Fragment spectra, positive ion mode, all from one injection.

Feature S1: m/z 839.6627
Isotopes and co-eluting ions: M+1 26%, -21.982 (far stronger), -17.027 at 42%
{"mz_values": [656.594, 780.586, 184.074, 839.664, 188.022, 266.166, 135.117, 603.260, 164.817, 192.976], "intensity_values": [100, 80, 69, 26, 7, 7, 7, 6, 6, 6], "ion": ["C41H79NNaO3+", "C43H84NNaO7P+ (C3H9N lost)", "", "C46H93N2NaO7P+ (precursor)", "", "", "C10H15+", "", "", ""]}
ID: Likely the lipid SM 41:1;O3 (C46H93N2O7P, [M+Na]+). A better scan would help confirm this. Retention time: 998 s. CE 30.

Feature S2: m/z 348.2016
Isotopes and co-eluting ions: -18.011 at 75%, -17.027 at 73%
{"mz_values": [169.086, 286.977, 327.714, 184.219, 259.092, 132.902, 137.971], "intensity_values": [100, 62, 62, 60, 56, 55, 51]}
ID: Tentative composition C16H30NO7+. This ion alone may not settle the call. Much of the strong signal is not assigned to this ion. Retention time: 998 s. CE 30.

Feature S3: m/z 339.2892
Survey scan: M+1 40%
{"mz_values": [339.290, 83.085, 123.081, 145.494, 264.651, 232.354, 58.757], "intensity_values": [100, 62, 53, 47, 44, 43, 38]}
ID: Ion formula C21H39O3+; adduct and structure open. May be an in-source fragment. Retention time: 998 s. CE 30.

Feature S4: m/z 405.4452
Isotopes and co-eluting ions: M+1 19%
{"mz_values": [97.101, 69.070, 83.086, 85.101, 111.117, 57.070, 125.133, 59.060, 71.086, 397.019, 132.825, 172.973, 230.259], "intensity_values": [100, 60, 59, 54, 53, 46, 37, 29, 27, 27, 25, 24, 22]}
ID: Formula candidates: C29H57+ (score 0.79, explains 62%). Assuming C29H57+: fragments: 125.133 C9H17+, 111.117 C8H15+, 97.101 C7H13+, 85.101 C6H13+, 83.086 C6H11+, 71.086 C5H11+, 69.070 C5H9+, 57.070 C4H9+. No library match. Retention time: 998 s. CE 30.

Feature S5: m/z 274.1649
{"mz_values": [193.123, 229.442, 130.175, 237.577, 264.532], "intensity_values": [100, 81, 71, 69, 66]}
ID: Tentative composition C13H24NO5+. A better scan would help confirm this. The spectrum may be mixed. Retention time: 998 s. CE 30.

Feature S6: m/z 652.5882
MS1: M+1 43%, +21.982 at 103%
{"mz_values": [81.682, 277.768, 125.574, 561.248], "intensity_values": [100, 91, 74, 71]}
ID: Tentative composition C40H78NO5+. A better scan would help confirm this. Much of the strong signal is not assigned to this ion. Retention time: 999 s. CE 30.

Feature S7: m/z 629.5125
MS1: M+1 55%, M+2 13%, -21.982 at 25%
{"mz_values": [629.511, 69.946, 339.287, 89.059, 133.086, 69.070, 83.085, 97.101, 138.176], "intensity_values": [100, 5, 4, 4, 3, 3, 3, 2, 2], "ion": ["C38H70NaO5+ (precursor)", "", "C19H40NaO3+", "", "", "C5H9+", "C6H11+", "C7H13+", ""]}
ID: Ion formula C38H70NaO5+; adduct and structure open. Class: Glycerolipids. This ion alone may not settle the call. Retention time: 999 s. CE 30.

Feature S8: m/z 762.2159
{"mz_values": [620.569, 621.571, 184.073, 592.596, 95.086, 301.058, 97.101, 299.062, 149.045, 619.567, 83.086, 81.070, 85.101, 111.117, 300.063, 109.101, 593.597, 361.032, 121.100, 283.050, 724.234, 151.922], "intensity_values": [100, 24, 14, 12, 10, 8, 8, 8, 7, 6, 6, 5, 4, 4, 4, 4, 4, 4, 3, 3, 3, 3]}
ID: By mass alone: 97.101 C7H13+, 95.086 C7H11+, 83.086 C6H11+, 81.070 C6H9+. No formula scored well. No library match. The spectrum may be mixed. Retention time: 1000 s. CE 30.

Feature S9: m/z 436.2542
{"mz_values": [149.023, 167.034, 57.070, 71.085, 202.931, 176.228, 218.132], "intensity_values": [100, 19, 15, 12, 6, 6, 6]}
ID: By mass alone: 71.085 C5H11+, 57.070 C4H9+. No formula scored well. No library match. The spectrum may be mixed. Retention time: 1000 s. CE 30.

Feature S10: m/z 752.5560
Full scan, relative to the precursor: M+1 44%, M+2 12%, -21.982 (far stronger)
{"mz_values": [164.008, 709.514, 120.966, 307.299, 752.555, 589.558, 611.535, 441.240, 145.997, 88.112, 710.520, 95.085, 135.117, 81.070, 121.102, 414.275, 629.543, 97.101, 445.267, 149.133, 109.101, 83.086, 97.065, 709.359, 93.070, 107.085, 176.993, 123.117], "intensity_values": [100, 94, 68, 38, 34, 25, 20, 20, 17, 14, 13, 11, 9, 9, 9, 8, 7, 7, 7, 7, 7, 7, 6, 6, 6, 4, 4, 4], "ion": ["C2H8NNaO4P+", "C39H75NaO7P+ (C2H5N lost)", "", "C21H39O+", "C41H80NNaO7P+ (precursor)", "", "C39H72NaO3+", "", "C2H6NNaO3P+", "C5H14N+", "", "C7H11+", "C10H15+", "C6H9+", "C9H13+", "C22H41NO4P+", "", "C7H13+", "", "C11H17+", "C8H13+", "C6H11+", "C6H9O+", "", "C7H9+", "C8H11+", "C3H7NaO5P+", "C9H15+"]}
ID: Likely the lipid PE O-36:2 (C41H80NO7P, [M+Na]+). This ion alone may not settle the call. Retention time: 1000 s. CE 30.

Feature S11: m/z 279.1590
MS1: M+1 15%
{"mz_values": [149.023, 110.192, 59.381, 101.135, 101.226, 124.702], "intensity_values": [100, 7, 7, 7, 7, 7], "ion": ["C8H5O3+", "", "", "", "", ""]}
ID: Ion formula C16H23O4+; adduct and structure open. A better scan would help confirm this. Retention time: 1000 s. CE 30.
Candidates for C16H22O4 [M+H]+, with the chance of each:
- Dibutyl phthalate, CCCCOC(=O)c1ccccc1C(=O)OCCCC: 23%
- Octyl hydrogen phthalate, CCCCCCCCOC(=O)c1ccccc1C(=O)O: 4%
- Diisobutyl phthalate, CC(C)COC(=O)c1ccccc1C(=O)OCC(C)C: 4%
- other: 69%

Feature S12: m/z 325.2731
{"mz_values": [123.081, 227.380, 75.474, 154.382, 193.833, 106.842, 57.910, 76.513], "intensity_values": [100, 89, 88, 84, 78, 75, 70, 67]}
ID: Tentative composition C20H37O3+. May be an in-source fragment. Much of the strong signal is not assigned to this ion. The spectrum may be mixed. Retention time: 1001 s. CE 30.

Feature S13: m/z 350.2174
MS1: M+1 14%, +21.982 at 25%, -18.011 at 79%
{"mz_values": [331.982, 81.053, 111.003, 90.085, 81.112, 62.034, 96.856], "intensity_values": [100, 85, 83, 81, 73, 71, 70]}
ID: Tentative composition C16H32NO7+. This ion alone may not settle the call. Much of the strong signal is not assigned to this ion. Retention time: 1001 s. CE 30.

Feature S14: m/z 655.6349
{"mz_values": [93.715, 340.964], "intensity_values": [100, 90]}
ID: Tentative composition C40H83N2O4+. A better scan would help confirm this. The spectrum may be mixed. Retention time: 1001 s. CE 30.

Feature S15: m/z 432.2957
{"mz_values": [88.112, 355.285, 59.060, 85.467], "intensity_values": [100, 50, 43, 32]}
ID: Tentative composition C22H42NO7+. A better scan would help confirm this. The spectrum may be mixed. Retention time: 1001 s. CE 30.

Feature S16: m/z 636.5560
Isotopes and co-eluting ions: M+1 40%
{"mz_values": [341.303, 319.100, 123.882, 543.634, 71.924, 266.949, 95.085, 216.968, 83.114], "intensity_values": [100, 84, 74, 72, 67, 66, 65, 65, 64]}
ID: Tentative composition C39H74NO5+. Retention time: 1001 s. CE 30.

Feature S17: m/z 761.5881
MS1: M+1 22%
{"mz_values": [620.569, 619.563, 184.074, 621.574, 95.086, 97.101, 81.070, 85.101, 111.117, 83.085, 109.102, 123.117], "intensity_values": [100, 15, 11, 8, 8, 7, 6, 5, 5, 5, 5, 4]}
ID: Ion formula C42H83NO8P+; adduct and structure open. The selected precursor is its M+1 isotope peak. Retention time: 1002 s. CE 30.

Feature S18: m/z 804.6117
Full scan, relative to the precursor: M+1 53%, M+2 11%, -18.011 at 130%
{"mz_values": [605.550, 184.073, 95.086, 606.557, 185.077, 97.101, 109.101, 265.254, 673.621, 292.965, 310.195, 780.096, 339.292], "intensity_values": [100, 73, 12, 10, 6, 6, 5, 4, 4, 3, 3, 3, 3], "ion": ["C39H73O4+", "C5H15NO4P+", "C7H11+", "C35H77NO4P+", "", "C7H13+", "C8H13+", "", "", "", "", "", ""]}
ID: Tentative composition C44H87NO9P+. Retention time: 1002 s. CE 30.

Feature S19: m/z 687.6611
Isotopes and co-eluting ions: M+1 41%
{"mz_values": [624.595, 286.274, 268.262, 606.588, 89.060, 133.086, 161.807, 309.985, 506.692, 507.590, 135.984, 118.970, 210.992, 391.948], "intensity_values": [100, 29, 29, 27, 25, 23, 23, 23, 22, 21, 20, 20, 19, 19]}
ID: Reads as inorganic or metal-containing ion. Retention time: 1002 s. CE 30.

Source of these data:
Sample origin: Caenorhabditis elegans
Mass spectrometer: Thermo Orbitrap ID-X Tribrid
Sample: material: whole worms (day 1 adults); method: positive mode lipidomics, C18; time: day 1 adult; genotype: wild type; medium: NGM plates with OP50, 51 mM NaCl; chromatography: Reversed phase; Thermo Accucore Vanquish C18+ UHPLC (100 x 2.1mm, 1.5um)
Project: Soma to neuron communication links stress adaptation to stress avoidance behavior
